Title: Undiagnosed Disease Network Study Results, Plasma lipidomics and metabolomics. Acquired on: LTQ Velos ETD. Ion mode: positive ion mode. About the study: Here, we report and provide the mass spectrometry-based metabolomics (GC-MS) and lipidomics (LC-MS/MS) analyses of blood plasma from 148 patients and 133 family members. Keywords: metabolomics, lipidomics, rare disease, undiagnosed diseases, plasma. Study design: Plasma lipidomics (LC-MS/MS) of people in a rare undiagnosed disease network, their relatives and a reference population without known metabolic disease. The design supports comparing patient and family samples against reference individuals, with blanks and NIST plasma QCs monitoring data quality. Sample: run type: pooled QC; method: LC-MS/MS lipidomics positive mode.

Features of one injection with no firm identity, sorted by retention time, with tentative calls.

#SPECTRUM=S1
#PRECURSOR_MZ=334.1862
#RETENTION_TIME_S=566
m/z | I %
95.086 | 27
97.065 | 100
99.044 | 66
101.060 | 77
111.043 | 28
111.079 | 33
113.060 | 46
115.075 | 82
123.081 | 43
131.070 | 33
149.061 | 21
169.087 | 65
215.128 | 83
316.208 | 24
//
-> Best ion formula, uncertain: C15H28NO7+. This spectrum alone may not be enough to confirm it. (p = 0.80).
Assigned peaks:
m/z 95.086 C7H11+
m/z 97.065 C6H9O+
m/z 99.044 C5H7O2+
m/z 101.060 C5H9O2+
m/z 111.043 C6H7O2+
m/z 113.060 C6H9O2+
m/z 115.075 C6H11O2+
m/z 123.081 C8H11O+
m/z 131.070 C6H11O3+
m/z 149.061 C9H9O2+
m/z 169.087 C9H13O3+
m/z 215.128 C11H19O4+

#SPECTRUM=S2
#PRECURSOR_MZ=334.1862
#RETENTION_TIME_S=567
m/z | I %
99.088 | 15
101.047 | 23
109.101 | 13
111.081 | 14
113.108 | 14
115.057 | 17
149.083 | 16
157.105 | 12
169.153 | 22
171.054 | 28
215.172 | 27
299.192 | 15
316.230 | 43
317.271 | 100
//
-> Fragments with one fitting formula: 111.081 C7H11O+, 109.101 C8H13+. No confident formula. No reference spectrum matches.

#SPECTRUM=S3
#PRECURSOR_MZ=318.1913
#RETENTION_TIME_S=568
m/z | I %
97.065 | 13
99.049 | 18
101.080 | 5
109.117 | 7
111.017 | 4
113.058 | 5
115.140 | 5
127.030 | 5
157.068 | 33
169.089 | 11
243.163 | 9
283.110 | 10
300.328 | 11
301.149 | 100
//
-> Ion formula C15H28NO6+; adduct and structure open. A better scan would help confirm this.

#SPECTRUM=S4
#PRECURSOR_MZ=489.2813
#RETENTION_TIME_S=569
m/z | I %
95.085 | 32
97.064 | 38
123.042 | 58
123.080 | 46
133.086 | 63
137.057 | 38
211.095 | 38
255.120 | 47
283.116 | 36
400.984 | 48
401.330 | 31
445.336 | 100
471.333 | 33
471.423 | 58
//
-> Fragments with one fitting formula: 133.086 C6H13O3+, 123.080 C8H11O+, 95.085 C7H11+. No confident formula. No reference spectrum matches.

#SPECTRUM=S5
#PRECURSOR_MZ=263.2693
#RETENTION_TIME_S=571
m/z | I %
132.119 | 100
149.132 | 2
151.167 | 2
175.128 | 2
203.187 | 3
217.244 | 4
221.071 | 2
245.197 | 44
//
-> Best ion formula, uncertain: C14H35N2O2+. A better scan would help confirm this. Much of the strong signal is not assigned to this ion.

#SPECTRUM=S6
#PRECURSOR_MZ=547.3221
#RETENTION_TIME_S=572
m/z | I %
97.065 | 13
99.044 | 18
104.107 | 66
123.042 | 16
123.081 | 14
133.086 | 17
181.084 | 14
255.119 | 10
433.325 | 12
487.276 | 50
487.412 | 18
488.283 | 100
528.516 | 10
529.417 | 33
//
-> Fragments with one fitting formula: 123.081 C8H11O+, 104.107 C5H14NO+, 99.044 C5H7O2+, 97.065 C6H9O+. No confident formula. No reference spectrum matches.

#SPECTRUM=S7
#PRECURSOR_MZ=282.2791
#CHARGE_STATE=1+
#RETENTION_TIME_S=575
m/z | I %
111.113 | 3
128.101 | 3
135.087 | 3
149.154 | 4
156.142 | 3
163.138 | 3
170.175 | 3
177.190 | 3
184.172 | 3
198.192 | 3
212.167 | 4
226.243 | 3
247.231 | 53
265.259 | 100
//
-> Best ion formula, uncertain: C18H36NO+. Much of the strong signal is not assigned to this ion.

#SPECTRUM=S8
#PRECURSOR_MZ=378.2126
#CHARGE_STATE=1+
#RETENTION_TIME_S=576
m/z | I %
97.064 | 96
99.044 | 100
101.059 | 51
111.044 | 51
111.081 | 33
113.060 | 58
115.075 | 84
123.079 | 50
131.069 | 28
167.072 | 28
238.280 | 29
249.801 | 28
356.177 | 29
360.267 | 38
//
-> Best ion formula, uncertain: C17H32NO8+. This spectrum alone may not be enough to confirm it. (p = 0.55).
Assigned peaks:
m/z 97.064 C6H9O+
m/z 99.044 C5H7O2+
m/z 101.059 C5H9O2+
m/z 111.044 C6H7O2+
m/z 111.081 C7H11O+
m/z 113.060 C6H9O2+
m/z 115.075 C6H11O2+
Candidates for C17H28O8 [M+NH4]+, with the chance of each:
C(OCC(COCC1CO1)(COCC1CO1)COCC1CO1)C1CO1 0.13
other 0.87

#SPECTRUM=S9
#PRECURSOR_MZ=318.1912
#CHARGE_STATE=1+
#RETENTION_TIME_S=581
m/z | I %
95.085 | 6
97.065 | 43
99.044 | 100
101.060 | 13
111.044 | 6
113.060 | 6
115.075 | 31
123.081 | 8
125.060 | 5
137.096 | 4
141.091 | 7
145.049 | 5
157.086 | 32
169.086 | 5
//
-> Ion C15H28NO6+, likely [M+NH4]+ of C15H24O6; structure open. (p = 0.88).
Assigned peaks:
m/z 95.085 C7H11+
m/z 97.065 C6H9O+
m/z 99.044 C5H7O2+
m/z 101.060 C5H9O2+
m/z 111.044 C6H7O2+
m/z 113.060 C6H9O2+
m/z 115.075 C6H11O2+
m/z 123.081 C8H11O+
m/z 125.060 C7H9O2+
m/z 137.096 C9H13O+
m/z 141.091 C8H13O2+
m/z 145.049 C6H9O4+
m/z 157.086 C8H13O3+
m/z 169.086 C9H13O3+
Candidates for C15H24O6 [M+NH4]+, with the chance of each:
CC=COC1C(C2COC(C)(C)O2)OC2OC(C)(C)OC21 0.11
other 0.89

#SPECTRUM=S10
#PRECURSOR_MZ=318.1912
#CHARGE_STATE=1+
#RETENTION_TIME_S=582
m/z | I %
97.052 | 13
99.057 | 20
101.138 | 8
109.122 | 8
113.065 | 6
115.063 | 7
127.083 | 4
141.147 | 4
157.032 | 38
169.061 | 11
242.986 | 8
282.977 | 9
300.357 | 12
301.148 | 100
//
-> Ion formula C15H28NO6+; adduct and structure open. A better scan would help confirm this. Much of the strong signal is not assigned to this ion.

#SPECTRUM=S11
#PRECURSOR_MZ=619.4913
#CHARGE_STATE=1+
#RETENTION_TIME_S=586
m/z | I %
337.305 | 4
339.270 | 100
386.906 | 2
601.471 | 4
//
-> Ranked ion formulas (unconfirmed): C38H67O6+, score 0.16. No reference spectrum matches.

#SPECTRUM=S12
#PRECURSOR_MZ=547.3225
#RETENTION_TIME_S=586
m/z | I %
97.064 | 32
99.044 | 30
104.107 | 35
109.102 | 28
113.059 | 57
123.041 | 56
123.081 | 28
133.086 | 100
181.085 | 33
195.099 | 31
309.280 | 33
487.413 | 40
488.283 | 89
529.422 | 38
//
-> Fragments with one fitting formula: 133.086 C6H13O3+, 123.081 C8H11O+, 109.102 C8H13+, 104.107 C5H14NO+. No confident formula. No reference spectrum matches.

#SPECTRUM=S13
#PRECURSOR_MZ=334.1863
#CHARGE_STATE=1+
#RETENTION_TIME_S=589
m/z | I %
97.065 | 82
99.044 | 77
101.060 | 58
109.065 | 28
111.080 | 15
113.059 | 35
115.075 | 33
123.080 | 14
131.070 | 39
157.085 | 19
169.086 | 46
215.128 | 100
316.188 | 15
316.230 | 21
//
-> Ion C15H28NO7+, likely [M+NH4]+ of C15H24O7; structure open. A better scan would help confirm this. (p = 0.75).
Assigned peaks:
m/z 97.065 C6H9O+
m/z 99.044 C5H7O2+
m/z 101.060 C5H9O2+
m/z 109.065 C7H9O+
m/z 111.080 C7H11O+
m/z 113.059 C6H9O2+
m/z 115.075 C6H11O2+
m/z 123.080 C8H11O+
m/z 131.070 C6H11O3+
m/z 157.085 C8H13O3+
m/z 169.086 C9H13O3+
m/z 215.128 C11H19O4+

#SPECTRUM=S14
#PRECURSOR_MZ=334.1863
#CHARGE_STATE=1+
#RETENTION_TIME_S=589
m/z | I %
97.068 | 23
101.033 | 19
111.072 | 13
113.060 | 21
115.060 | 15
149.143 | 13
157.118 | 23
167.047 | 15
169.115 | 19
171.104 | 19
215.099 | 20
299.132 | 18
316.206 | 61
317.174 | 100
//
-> Ion formula C15H28NO7+; adduct and structure open. A better scan would help confirm this.

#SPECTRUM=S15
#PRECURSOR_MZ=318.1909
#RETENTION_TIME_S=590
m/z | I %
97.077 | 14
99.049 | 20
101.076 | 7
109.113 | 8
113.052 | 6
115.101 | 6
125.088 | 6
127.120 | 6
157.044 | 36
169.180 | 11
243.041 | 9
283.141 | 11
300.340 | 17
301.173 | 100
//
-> Ion formula C15H28NO6+; adduct and structure open. A better scan would help confirm this. Much of the strong signal is not assigned to this ion.

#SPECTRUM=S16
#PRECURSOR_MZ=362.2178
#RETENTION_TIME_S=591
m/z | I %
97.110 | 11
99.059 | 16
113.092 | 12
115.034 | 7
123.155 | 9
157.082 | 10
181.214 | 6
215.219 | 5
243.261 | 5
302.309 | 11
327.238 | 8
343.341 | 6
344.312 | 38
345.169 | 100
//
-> Ion formula C17H32NO7+; adduct and structure open. A better scan would help confirm this.

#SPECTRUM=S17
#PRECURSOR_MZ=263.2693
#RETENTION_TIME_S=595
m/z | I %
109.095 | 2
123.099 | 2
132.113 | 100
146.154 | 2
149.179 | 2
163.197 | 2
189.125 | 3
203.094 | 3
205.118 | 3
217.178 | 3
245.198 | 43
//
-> Best ion formula, uncertain: C14H35N2O2+. A better scan would help confirm this. Much of the strong signal is not assigned to this ion.

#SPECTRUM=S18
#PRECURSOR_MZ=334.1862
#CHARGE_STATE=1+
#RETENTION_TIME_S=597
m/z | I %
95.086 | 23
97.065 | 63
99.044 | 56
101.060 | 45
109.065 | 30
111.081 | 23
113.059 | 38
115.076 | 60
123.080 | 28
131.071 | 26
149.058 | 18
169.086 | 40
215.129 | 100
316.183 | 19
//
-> Ion C15H28NO7+, likely [M+NH4]+ of C15H24O7; structure open. A better scan would help confirm this. (p = 0.72).
Assigned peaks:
m/z 95.086 C7H11+
m/z 97.065 C6H9O+
m/z 99.044 C5H7O2+
m/z 101.060 C5H9O2+
m/z 109.065 C7H9O+
m/z 111.081 C7H11O+
m/z 113.059 C6H9O2+
m/z 115.076 C6H11O2+
m/z 123.080 C8H11O+
m/z 131.071 C6H11O3+
m/z 169.086 C9H13O3+
m/z 215.129 C11H19O4+

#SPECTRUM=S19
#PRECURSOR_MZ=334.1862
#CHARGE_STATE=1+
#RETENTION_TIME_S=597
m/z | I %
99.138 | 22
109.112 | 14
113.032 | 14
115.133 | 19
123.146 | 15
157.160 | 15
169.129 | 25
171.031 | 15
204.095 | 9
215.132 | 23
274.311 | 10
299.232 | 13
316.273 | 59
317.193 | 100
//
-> Ion formula C15H28NO7+; adduct and structure open. A better scan would help confirm this.

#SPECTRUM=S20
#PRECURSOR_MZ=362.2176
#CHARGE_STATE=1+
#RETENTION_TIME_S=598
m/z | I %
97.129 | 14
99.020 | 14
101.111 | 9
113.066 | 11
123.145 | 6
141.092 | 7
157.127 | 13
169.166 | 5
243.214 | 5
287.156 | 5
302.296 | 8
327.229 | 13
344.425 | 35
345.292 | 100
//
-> Ion formula C17H32NO7+; adduct and structure open. A better scan would help confirm this.

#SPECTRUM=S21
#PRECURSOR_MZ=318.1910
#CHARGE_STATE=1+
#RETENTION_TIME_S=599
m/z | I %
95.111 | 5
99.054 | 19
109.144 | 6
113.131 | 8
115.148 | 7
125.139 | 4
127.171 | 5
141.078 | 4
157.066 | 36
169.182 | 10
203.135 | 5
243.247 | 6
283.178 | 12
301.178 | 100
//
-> Ion formula C15H28NO6+; adduct and structure open. A better scan would help confirm this.

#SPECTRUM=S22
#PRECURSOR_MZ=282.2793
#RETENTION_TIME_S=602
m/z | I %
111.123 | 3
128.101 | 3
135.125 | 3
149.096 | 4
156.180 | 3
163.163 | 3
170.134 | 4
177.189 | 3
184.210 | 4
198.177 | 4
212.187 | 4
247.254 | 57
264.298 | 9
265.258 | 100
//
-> Best ion formula, uncertain: C18H36NO+. Much of the strong signal is not assigned to this ion.

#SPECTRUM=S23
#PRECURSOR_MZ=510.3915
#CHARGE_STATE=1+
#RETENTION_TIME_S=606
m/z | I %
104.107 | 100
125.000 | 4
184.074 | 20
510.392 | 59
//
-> Probably LPC O-18:0, C26H56NO6P, as [M+H]+. (p = 0.75).
Assigned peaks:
m/z 104.107 C5H14NO+
m/z 184.074 C5H15NO4P+
m/z 510.392 precursor

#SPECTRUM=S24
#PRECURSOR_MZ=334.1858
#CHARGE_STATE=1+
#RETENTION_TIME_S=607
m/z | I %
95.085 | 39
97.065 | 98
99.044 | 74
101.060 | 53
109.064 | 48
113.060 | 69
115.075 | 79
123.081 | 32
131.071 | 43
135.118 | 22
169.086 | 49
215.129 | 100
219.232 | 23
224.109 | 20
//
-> Ion C15H28NO7+, likely [M+NH4]+ of C15H24O7; structure open. A better scan would help confirm this. (p = 0.75).
Assigned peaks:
m/z 95.085 C7H11+
m/z 97.065 C6H9O+
m/z 99.044 C5H7O2+
m/z 101.060 C5H9O2+
m/z 109.064 C7H9O+
m/z 113.060 C6H9O2+
m/z 115.075 C6H11O2+
m/z 123.081 C8H11O+
m/z 131.071 C6H11O3+
m/z 135.118 C10H15+
m/z 169.086 C9H13O3+

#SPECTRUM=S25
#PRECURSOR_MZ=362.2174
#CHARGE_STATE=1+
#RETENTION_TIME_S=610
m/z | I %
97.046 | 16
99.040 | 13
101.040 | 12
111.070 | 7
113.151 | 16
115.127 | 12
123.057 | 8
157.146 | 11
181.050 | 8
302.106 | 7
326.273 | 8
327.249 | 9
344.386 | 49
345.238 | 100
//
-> Ion formula C17H32NO7+; adduct and structure open. A better scan would help confirm this.

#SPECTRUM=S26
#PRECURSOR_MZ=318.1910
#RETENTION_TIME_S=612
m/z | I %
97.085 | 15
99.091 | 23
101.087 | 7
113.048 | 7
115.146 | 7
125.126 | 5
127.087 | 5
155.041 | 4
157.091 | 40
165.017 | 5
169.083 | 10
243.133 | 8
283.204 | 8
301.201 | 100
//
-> Ion formula C15H28NO6+; adduct and structure open. A better scan would help confirm this. Much of the strong signal is not assigned to this ion.

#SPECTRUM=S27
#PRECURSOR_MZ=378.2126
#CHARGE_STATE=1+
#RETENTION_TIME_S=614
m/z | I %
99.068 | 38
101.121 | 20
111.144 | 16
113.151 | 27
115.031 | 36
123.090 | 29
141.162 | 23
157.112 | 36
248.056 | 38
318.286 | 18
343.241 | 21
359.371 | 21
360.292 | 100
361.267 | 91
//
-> No confident formula. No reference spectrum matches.

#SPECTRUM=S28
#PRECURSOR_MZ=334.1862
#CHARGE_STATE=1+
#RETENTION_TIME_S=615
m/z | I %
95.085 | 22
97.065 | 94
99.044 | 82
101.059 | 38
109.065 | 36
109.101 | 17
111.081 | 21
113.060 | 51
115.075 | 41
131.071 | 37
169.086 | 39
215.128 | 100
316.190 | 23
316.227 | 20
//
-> Ion C15H28NO7+, likely [M+NH4]+ of C15H24O7; structure open. A better scan would help confirm this. (p = 0.75).
Assigned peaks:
m/z 95.085 C7H11+
m/z 97.065 C6H9O+
m/z 99.044 C5H7O2+
m/z 101.059 C5H9O2+
m/z 109.065 C7H9O+
m/z 109.101 C8H13+
m/z 111.081 C7H11O+
m/z 113.060 C6H9O2+
m/z 115.075 C6H11O2+
m/z 131.071 C6H11O3+
m/z 169.086 C9H13O3+
m/z 215.128 C11H19O4+

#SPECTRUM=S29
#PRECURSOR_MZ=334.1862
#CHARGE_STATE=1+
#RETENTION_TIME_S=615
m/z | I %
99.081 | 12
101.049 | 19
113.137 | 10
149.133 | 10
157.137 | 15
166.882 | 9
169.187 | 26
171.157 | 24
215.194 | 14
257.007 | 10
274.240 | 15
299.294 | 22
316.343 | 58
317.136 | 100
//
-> Ion formula C15H28NO7+; adduct and structure open. A better scan would help confirm this.
